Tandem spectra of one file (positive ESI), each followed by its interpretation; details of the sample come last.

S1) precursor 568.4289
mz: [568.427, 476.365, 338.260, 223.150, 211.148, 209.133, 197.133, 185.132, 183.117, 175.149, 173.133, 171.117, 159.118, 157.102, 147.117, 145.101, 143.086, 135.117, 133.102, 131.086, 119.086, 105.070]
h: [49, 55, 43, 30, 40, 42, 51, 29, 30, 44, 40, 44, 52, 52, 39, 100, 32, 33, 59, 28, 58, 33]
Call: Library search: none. Formula candidates: C36H59NO2P+ (score 0.08, explains 100%). Fragments with one fitting formula: 159.118 C12H15+, 157.102 C12H13+, 133.102 C10H13+. Retention 9.2 min.

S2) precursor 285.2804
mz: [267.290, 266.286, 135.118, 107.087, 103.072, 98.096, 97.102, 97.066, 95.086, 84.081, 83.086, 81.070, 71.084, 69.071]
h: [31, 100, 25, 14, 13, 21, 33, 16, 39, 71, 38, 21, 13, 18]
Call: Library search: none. Formula: undetermined. Fragments with one fitting formula: 97.102 C7H13+, 84.081 C5H10N+, 83.086 C6H11+, 69.071 C5H9+. Often a marker: 84.081 (lysine or pipecolate immonium); isomers are possible. Retention 9.4 min.

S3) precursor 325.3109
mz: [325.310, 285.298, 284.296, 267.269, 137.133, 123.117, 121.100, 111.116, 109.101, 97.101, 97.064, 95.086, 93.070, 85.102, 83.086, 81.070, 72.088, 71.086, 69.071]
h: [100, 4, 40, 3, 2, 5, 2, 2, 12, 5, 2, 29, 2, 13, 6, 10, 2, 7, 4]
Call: Ion formula C21H41O2+; adduct and structure open. Retention 9.4 min.
Peaks: m/z 69.071 C5H9+; m/z 71.086 C5H11+; m/z 81.070 C6H9+; m/z 83.086 C6H11+; m/z 85.102 C6H13+; m/z 93.070 C7H9+; m/z 95.086 C7H11+; m/z 97.064 C6H9O+; m/z 97.101 C7H13+; m/z 109.101 C8H13+; m/z 123.117 C9H15+; m/z 137.133 C10H17+; m/z 267.269 C18H35O+ loss of C3H6O; m/z 325.310 C21H41O2+ (precursor)

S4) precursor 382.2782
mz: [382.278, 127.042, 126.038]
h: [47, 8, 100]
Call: C22H40NO2S+; most likely C22H39NO2S as [M+H]+. No structure assigned. Retention 9.5 min.
Peaks: m/z 126.038 C6H8NS+; m/z 382.278 C22H40NO2S+ (precursor)
Chance of each structure for C22H39NO2S [M+H]+: CCCCCCCCCCCCCCCC(=O)OCCc1scnc1C (in silico): 23%; something else: 77%

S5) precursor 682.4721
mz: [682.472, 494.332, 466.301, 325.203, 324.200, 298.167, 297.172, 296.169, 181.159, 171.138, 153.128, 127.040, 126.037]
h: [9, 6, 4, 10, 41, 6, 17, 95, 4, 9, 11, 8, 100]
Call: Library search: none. Formula candidates: C38H68NO7S+ (score 0.49, explains 100%). Retention 9.6 min.

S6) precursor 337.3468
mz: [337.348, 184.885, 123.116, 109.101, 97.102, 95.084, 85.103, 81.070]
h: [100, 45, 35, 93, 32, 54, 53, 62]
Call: Tentative composition C23H45O+. Another ion of the same compound would help confirm this. Retention 9.7 min.
Peaks: m/z 81.070 C6H9+; m/z 85.103 C6H13+; m/z 97.102 C7H13+; m/z 109.101 C8H13+; m/z 123.116 C9H15+; m/z 337.348 C23H45O+ (precursor)

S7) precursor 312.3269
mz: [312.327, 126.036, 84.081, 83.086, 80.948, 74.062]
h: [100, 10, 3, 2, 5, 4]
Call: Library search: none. Formula: undetermined. Fragments with one fitting formula: 84.081 C5H10N+, 83.086 C6H11+, 74.062 C3H8NO+. Often a marker: 84.081 (lysine or pipecolate immonium); isomers are possible. Retention 9.8 min.

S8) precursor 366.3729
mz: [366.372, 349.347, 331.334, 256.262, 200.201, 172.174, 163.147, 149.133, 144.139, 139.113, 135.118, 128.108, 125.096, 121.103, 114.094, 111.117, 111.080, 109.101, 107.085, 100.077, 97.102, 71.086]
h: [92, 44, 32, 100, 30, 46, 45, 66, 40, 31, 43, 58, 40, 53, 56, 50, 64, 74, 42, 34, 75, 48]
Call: Ion formula C24H48NO+; adduct and structure open. Retention 9.9 min.
Peaks: m/z 71.086 C5H11+; m/z 97.102 C7H13+; m/z 100.077 C5H10NO+; m/z 107.085 C8H11+; m/z 109.101 C8H13+; m/z 111.080 C7H11O+; m/z 111.117 C8H15+; m/z 121.103 C9H13+; m/z 125.096 C8H13O+; m/z 128.108 C7H14NO+; m/z 135.118 C10H15+; m/z 139.113 C9H15O+; m/z 144.139 C8H18NO+; m/z 149.133 C11H17+; m/z 163.147 C12H19+; m/z 200.201 C12H26NO+; m/z 349.347 C24H45O+ loss of NH3; m/z 366.372 C24H48NO+ (precursor)

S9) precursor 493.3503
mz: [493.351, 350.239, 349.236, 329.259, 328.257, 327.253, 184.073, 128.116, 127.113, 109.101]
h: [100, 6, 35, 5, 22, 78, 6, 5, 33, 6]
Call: Tentative composition C27H50NaO6+. Retention 9.9 min.
Peaks: m/z 109.101 C8H13+; m/z 127.113 C8H15O+; m/z 349.236 C19H34NaO4+; m/z 493.351 C27H50NaO6+ (precursor)

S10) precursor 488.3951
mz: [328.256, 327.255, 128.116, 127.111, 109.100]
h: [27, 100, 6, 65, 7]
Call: Tentative composition C27H54NO6+. Retention 9.9 min.
Peaks: m/z 109.100 C8H13+; m/z 127.111 C8H15O+; m/z 327.255 C19H35O4+

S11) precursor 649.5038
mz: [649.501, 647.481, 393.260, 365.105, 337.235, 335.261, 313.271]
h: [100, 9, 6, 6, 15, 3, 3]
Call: Tentative composition C37H70NaO7+. Retention 9.9 min.
Peaks: m/z 335.261 C21H35O3+; m/z 337.235 C18H34NaO4+; m/z 393.260 C21H38NaO5+; m/z 649.501 C37H70NaO7+ (precursor)

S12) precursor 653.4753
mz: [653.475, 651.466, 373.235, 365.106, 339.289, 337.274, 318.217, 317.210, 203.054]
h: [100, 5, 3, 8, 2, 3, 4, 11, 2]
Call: Tentative composition C39H66NaO6+. Retention 10.1 min.
Peaks: m/z 203.054 C6H12NaO6+; m/z 373.235 C21H34NaO4+; m/z 653.475 C39H66NaO6+ (precursor)

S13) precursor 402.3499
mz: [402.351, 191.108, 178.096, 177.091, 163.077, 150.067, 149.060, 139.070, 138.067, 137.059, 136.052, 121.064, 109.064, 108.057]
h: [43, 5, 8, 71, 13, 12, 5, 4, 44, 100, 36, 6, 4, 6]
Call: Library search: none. Formula candidates: C25H44N3O+ (score 0.27, explains 82%). Retention 10.2 min.

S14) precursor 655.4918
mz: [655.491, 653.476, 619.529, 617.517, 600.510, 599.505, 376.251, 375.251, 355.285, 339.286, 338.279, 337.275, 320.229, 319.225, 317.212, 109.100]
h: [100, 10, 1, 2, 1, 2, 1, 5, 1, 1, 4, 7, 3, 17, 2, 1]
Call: C39H68NaO6+; most likely C39H68O6 as [M+Na]+. No structure assigned. Retention 10.3 min.
Peaks: m/z 319.225 C18H32NaO3+; m/z 339.286 C19H40NaO3+; m/z 655.491 C39H68NaO6+ (precursor)

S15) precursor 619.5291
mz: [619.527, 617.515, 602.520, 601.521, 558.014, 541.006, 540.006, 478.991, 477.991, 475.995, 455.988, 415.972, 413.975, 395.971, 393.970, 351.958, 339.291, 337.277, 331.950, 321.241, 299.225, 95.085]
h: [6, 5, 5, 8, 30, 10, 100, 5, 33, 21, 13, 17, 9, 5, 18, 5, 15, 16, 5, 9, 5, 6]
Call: Tentative composition C39H71O5+. Some main peaks are unassigned, so the spectrum may be mixed. Retention 10.3 min.

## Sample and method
Source given for the study: food metagenome
Acquired on: maXis
Preparation in this study: Foods extracted in ethanol; C18 reversed-phase UHPLC on a Bruker maXis Impact, positive polarity LC-MS/MS.
This injection: material: food; dose: 1x dilution; method: C18 RP-UHPLC, positive mode, maXis Impact; extract: ethanol
Data set: FOOD Project - Plate 1
MassIVE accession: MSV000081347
